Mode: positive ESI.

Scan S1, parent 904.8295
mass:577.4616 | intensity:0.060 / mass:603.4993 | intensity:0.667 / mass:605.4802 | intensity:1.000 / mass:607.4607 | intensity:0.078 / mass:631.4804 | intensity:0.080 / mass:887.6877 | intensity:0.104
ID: Ion formula probably C57H110NO6+. Some main peaks are unassigned, so the spectrum may be mixed. Eluted at 28.7 min.

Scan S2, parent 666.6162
mass:311.3279 | intensity:0.040 / mass:369.2797 | intensity:1.000 | annotation:C25H37O2+ / mass:553.3110 | intensity:0.031 / mass:609.3994 | intensity:0.063 / mass:610.3154 | intensity:0.255 / mass:631.4258 | intensity:0.095 / mass:648.5714 | intensity:0.151 / mass:649.5705 | intensity:0.153
ID: A weak lead: CE 18:2, C45H76O2, [M+NH4]+. This scan alone may not settle the call. (p = 0.54). Eluted at 28.7 min.

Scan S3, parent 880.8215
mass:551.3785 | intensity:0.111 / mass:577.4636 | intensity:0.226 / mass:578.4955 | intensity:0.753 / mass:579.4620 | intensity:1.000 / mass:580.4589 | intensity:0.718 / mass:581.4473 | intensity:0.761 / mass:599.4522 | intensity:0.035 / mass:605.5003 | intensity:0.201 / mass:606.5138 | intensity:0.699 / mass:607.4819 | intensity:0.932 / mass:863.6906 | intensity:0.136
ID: Ion formula probably C55H108NO6+. What was isolated is the M+2 isotope of that ion. Eluted at 28.7 min.

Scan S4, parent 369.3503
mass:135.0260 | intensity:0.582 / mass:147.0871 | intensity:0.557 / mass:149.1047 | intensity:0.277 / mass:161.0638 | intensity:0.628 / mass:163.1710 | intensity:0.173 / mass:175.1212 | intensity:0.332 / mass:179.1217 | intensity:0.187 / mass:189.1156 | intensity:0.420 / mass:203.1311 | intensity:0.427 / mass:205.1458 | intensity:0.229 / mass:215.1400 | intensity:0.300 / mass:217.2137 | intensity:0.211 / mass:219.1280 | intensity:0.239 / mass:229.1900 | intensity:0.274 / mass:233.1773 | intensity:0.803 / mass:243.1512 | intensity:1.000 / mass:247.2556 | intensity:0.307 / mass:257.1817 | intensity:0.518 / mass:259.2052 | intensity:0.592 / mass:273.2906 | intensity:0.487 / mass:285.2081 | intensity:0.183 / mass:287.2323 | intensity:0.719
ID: Ion formula probably C27H45+. This scan alone may not settle the call. Some main peaks are unassigned, so the spectrum may be mixed. Eluted at 28.7 min.

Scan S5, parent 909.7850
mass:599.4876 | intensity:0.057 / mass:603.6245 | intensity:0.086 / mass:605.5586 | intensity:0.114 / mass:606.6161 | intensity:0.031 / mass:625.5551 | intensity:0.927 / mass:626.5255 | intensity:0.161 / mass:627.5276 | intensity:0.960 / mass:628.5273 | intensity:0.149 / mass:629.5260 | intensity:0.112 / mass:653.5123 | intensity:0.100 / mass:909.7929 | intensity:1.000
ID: Composition C57H106NaO6+; not identified further. This scan alone may not settle the call. Eluted at 28.7 min.

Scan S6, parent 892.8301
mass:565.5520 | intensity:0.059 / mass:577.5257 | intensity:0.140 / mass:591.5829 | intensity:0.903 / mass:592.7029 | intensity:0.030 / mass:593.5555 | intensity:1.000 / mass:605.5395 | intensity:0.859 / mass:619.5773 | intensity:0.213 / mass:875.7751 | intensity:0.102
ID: Composition C56H110NO6+; not identified further. This scan alone may not settle the call. Eluted at 28.7 min.

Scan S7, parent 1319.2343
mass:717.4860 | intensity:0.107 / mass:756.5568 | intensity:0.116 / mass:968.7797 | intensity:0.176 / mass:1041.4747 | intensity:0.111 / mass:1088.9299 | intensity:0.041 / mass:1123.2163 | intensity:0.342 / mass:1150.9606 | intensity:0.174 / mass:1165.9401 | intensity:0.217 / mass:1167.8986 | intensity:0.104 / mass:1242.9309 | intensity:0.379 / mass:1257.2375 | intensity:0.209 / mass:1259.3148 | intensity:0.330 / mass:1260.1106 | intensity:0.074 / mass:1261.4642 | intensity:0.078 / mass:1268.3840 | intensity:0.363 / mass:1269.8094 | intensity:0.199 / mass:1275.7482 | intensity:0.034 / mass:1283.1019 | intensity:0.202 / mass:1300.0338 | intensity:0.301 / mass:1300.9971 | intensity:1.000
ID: Composition C90H160NO4+; not identified further. This ion alone may not settle the call. Some main peaks are unassigned, so the spectrum may be mixed. Eluted at 29.0 min.

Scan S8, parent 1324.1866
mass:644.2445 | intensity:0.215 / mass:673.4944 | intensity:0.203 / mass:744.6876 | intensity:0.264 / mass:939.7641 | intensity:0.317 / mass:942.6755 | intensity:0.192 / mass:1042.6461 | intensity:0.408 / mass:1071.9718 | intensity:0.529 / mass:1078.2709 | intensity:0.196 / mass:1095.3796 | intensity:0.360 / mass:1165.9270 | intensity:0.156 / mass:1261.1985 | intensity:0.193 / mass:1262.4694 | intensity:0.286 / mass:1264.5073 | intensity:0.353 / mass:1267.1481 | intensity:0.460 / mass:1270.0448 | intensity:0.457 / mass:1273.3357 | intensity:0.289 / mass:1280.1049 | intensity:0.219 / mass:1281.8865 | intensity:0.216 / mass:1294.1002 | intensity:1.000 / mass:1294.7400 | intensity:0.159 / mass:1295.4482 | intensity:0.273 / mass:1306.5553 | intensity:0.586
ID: Ion formula probably C90H156NaO4+. This ion alone may not settle the call. Eluted at 29.0 min.

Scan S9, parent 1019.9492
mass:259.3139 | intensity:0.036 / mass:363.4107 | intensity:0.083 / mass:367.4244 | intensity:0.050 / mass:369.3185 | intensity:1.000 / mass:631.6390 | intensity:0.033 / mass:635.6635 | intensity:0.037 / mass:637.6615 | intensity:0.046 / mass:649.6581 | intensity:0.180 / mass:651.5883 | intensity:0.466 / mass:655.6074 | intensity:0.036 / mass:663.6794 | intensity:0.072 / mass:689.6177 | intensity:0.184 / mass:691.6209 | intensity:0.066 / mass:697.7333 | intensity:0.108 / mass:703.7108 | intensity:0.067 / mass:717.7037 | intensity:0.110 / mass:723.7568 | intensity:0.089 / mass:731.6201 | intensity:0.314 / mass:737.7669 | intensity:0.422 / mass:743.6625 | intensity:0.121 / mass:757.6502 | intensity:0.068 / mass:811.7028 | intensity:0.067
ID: Ion formula probably C72H123O2+. This scan alone may not settle the call. Eluted at 29.0 min.

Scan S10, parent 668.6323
mass:167.9974 | intensity:0.033 / mass:212.0986 | intensity:0.031 / mass:217.1954 | intensity:0.034 / mass:279.0668 | intensity:0.059 / mass:300.0310 | intensity:0.039 / mass:301.2329 | intensity:0.067 / mass:325.1573 | intensity:0.032 / mass:369.3735 | intensity:1.000 | annotation:C24H49O2+ / mass:650.6277 | intensity:0.083 / mass:651.3176 | intensity:0.111
ID: Ion formula probably C45H82NO2+. (p = 0.54). Eluted at 29.1 min.

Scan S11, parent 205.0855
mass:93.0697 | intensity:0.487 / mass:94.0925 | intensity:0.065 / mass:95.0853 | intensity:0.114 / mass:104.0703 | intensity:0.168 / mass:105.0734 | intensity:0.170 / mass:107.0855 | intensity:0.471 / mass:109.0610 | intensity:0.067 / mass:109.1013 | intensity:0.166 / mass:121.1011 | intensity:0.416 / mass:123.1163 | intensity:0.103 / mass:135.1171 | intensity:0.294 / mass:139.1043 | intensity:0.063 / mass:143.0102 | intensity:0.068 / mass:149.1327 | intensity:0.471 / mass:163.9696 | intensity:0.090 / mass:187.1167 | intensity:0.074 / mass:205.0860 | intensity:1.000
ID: Composition C12H13O3+; not identified further. Eluted at 29.1 min.

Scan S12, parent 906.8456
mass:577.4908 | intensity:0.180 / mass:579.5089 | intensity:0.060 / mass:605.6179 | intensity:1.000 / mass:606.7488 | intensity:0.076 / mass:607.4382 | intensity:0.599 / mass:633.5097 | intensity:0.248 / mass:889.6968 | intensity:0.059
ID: Ion formula probably C57H112NO6+. Some main peaks are unassigned, so the spectrum may be mixed. Eluted at 29.2 min.

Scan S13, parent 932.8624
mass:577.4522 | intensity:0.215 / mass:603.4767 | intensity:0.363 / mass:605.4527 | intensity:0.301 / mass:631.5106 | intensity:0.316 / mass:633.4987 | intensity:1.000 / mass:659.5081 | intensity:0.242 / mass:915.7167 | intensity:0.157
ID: Composition C59H114NO6+; not identified further. This scan alone may not settle the call. Some main peaks are unassigned, so the spectrum may be mixed. Eluted at 29.2 min.

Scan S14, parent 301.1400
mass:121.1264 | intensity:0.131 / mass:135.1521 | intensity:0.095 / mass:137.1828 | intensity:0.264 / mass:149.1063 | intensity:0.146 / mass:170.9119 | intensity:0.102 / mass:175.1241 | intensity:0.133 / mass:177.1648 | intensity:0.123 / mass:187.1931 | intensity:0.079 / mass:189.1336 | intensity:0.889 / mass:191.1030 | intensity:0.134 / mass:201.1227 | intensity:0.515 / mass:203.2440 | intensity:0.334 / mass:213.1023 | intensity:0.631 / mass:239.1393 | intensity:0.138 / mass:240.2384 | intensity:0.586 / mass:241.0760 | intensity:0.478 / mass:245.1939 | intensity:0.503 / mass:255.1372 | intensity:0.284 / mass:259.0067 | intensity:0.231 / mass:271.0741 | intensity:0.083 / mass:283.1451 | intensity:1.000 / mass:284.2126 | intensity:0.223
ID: Ion formula probably C16H22NaO4+. This scan alone may not settle the call. Eluted at 29.2 min.

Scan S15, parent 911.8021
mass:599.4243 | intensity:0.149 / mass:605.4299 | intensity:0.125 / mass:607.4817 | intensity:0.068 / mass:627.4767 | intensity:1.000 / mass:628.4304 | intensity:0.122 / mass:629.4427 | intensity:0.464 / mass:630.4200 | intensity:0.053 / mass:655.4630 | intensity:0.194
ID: Composition C57H108NaO6+; not identified further. This scan alone may not settle the call. Some main peaks are unassigned, so the spectrum may be mixed. Eluted at 29.2 min.

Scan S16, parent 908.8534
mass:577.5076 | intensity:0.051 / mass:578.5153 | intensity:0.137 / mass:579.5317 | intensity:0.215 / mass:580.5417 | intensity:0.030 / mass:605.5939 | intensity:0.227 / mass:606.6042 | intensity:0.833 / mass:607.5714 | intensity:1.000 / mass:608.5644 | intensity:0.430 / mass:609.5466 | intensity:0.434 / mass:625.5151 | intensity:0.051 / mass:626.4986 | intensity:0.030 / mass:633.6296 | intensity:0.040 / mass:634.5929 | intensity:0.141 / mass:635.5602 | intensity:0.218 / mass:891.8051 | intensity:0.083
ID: Ion formula probably C57H112NO6+. What was isolated is the M+2 isotope of that ion. Eluted at 29.2 min.

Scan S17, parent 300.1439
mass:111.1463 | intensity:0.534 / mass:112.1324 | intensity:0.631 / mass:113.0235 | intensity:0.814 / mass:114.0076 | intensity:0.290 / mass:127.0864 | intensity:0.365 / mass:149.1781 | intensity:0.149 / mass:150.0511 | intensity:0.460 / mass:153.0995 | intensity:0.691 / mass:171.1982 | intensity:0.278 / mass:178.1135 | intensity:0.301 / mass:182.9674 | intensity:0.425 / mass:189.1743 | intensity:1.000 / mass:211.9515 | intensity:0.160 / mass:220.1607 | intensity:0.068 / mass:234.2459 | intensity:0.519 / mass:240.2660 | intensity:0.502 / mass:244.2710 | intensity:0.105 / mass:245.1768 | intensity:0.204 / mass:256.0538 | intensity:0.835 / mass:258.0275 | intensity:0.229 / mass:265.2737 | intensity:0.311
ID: Small ions: 127.0864 C6H11N2O+, 113.0235 C5H5O3+. No confident formula. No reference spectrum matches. Eluted at 29.3 min.

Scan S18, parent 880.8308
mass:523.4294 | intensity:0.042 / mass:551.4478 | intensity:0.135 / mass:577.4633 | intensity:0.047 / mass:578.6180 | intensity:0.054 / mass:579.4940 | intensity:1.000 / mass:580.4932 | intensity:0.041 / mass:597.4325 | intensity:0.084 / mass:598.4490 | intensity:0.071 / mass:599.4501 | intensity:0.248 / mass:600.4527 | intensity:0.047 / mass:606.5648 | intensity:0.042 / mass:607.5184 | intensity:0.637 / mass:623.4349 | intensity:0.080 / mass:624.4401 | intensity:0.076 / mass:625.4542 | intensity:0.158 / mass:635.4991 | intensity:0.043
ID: Ion formula probably C55H110NO6+. This scan alone may not settle the call. Some main peaks are unassigned, so the spectrum may be mixed. Eluted at 29.3 min.

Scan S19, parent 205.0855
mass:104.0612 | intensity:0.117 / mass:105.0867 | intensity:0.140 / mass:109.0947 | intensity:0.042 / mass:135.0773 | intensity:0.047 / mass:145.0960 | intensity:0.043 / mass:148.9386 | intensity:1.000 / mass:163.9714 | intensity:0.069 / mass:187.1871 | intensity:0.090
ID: Ion formula probably C12H13O3+. This scan alone may not settle the call. Some main peaks are unassigned, so the spectrum may be mixed. Eluted at 29.5 min.

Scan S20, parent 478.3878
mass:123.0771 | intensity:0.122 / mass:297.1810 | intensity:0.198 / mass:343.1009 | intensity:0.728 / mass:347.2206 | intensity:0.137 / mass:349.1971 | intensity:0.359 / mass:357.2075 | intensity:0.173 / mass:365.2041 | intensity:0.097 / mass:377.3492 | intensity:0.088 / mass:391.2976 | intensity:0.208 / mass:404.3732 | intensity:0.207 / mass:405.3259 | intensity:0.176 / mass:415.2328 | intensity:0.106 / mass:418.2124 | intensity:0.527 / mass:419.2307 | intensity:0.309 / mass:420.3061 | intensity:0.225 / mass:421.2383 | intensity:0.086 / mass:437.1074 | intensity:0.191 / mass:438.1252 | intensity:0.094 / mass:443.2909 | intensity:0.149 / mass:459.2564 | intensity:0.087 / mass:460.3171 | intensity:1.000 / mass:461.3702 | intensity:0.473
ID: Ion formula probably C29H52NO4+. This scan alone may not settle the call. Some main peaks are unassigned, so the spectrum may be mixed. Eluted at 29.5 min.

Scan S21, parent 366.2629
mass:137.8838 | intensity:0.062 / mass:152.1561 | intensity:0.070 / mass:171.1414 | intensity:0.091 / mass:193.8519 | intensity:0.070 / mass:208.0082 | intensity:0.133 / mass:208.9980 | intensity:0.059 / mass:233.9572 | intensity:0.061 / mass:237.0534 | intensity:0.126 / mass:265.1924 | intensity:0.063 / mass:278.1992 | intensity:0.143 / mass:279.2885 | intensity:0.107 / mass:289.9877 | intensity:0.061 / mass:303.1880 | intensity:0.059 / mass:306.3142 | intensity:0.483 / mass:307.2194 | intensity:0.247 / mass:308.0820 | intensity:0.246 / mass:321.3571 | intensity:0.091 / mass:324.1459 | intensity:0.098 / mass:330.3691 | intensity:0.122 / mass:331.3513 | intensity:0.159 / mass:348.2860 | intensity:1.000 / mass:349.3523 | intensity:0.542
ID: Ion formula probably C21H36NO4+. Some main peaks are unassigned, so the spectrum may be mixed. Eluted at 29.5 min.

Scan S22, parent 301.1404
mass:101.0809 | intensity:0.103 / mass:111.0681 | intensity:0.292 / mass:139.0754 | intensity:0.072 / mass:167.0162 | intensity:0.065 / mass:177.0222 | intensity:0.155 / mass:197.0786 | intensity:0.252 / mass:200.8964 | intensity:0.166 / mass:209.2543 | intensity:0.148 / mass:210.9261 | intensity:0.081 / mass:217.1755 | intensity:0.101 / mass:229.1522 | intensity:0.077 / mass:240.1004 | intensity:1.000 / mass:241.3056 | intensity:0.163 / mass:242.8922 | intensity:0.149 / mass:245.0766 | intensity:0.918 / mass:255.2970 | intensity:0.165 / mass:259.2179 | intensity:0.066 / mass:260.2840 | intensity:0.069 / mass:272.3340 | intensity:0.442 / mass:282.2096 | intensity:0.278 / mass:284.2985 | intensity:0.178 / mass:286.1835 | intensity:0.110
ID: Ion formula probably C16H22NaO4+. This scan alone may not settle the call. Eluted at 29.6 min.

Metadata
Source: Homo sapiens
MS platform: LTQ Velos ETD
Material: blood plasma
Clinical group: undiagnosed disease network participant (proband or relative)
Method: LC-MS/MS lipidomics positive mode
Data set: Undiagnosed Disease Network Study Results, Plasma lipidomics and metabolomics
